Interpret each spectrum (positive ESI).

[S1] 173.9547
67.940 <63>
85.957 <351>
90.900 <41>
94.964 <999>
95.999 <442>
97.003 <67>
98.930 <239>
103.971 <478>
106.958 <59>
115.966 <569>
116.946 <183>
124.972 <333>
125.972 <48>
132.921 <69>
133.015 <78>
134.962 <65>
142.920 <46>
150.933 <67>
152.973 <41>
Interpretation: Reads as inorganic or metal-containing ion. Observed at 6 s.

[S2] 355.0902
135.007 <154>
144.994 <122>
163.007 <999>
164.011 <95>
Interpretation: Formula candidates: C16H14F3N2O4+, score 0.19. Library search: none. Observed at 45 s.

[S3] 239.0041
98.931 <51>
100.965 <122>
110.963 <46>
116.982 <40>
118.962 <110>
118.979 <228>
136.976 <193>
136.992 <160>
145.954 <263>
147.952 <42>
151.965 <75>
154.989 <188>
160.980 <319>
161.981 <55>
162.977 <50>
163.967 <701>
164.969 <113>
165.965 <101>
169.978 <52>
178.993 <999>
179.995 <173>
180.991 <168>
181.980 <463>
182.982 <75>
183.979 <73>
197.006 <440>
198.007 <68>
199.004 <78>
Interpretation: Reads as inorganic or metal-containing ion. Observed at 12 s.

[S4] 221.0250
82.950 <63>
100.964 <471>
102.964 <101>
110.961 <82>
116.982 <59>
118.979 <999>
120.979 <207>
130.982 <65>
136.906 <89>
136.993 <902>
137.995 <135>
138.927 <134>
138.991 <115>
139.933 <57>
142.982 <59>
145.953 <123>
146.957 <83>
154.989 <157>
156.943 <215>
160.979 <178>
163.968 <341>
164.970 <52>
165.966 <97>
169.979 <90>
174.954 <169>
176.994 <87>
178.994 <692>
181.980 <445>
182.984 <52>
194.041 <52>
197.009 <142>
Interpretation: Reads as inorganic or metal-containing ion. Observed at 13 s.

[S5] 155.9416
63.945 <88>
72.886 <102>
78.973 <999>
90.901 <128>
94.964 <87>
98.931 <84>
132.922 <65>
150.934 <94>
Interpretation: Reads as inorganic or metal-containing ion. Observed at 10 s.

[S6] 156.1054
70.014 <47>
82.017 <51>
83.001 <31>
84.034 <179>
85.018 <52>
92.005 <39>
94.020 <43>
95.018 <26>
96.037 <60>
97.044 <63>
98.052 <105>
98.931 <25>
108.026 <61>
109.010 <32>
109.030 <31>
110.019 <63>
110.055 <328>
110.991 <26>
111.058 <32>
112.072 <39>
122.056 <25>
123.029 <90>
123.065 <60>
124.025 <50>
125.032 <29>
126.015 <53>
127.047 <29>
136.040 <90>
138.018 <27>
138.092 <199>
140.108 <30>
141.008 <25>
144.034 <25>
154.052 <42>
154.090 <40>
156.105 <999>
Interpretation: Formula: undetermined. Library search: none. Observed at 28 s.

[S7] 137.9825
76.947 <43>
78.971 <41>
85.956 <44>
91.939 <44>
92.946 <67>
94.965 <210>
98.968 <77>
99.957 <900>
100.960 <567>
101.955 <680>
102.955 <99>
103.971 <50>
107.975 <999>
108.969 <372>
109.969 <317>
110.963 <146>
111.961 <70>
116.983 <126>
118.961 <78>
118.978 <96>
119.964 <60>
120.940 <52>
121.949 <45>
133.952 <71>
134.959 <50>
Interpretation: Reads as inorganic or metal-containing ion. Observed at 13 s.

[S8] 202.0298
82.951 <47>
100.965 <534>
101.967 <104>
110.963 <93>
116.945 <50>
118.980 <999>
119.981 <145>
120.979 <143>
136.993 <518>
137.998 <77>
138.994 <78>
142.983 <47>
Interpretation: Reads as inorganic or metal-containing ion. Observed at 14 s.

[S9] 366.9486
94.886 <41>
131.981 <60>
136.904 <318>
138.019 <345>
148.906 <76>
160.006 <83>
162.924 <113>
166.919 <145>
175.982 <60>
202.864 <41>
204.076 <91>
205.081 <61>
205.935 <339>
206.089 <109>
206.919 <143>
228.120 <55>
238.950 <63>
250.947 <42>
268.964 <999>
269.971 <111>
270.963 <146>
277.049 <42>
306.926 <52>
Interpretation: Reads as inorganic or metal-containing ion. Observed at 16 s.

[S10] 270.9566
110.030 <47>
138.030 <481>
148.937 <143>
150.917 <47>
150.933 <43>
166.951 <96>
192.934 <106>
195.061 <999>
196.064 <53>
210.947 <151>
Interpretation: Reads as inorganic or metal-containing ion. Observed at 11 s.

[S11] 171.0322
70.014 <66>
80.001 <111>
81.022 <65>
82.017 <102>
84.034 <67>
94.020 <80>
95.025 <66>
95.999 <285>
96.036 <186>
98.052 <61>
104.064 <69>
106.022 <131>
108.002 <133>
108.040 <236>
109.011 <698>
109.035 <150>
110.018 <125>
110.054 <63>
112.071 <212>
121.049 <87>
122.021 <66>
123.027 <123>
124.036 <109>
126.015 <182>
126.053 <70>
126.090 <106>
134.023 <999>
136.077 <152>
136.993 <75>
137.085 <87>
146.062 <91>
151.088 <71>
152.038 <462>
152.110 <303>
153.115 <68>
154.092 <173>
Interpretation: Losses from the precursor: C2H5NO2 to 95.999. Formula: undetermined. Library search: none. Observed at 29 s.

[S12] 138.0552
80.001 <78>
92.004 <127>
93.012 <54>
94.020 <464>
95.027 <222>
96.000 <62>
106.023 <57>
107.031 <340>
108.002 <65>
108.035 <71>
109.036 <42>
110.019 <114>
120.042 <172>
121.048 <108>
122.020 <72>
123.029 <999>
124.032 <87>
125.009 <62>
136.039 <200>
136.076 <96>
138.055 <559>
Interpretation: Best ion formula, uncertain: C7H8NO2+. Some main peaks are unassigned, so the spectrum may be mixed. Observed at 36 s.

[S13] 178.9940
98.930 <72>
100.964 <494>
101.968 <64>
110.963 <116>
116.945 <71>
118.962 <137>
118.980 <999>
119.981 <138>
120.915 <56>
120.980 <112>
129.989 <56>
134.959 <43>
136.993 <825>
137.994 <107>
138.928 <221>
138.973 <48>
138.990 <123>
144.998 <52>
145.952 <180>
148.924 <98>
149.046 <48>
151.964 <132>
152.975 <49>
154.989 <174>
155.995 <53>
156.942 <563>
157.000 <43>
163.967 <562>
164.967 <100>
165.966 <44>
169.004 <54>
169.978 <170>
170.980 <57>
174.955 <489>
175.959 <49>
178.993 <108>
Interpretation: Reads as inorganic or metal-containing ion. Observed at 13 s.

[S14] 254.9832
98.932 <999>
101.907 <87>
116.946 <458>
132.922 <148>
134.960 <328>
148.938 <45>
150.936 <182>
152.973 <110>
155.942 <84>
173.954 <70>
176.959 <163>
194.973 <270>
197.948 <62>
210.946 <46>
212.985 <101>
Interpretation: Reads as inorganic or metal-containing ion. Observed at 6 s.

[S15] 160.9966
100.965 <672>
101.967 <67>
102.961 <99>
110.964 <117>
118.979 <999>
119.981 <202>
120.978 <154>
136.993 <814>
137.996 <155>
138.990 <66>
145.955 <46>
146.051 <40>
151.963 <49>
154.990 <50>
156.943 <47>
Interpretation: Reads as inorganic or metal-containing ion. Observed at 13 s.

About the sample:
Sample origin: Pseudomonas fluorescens
Instrument: impact HD
Extract: 50% methanol in water
Time: day 0
Material: ground coffee culture extract
Project: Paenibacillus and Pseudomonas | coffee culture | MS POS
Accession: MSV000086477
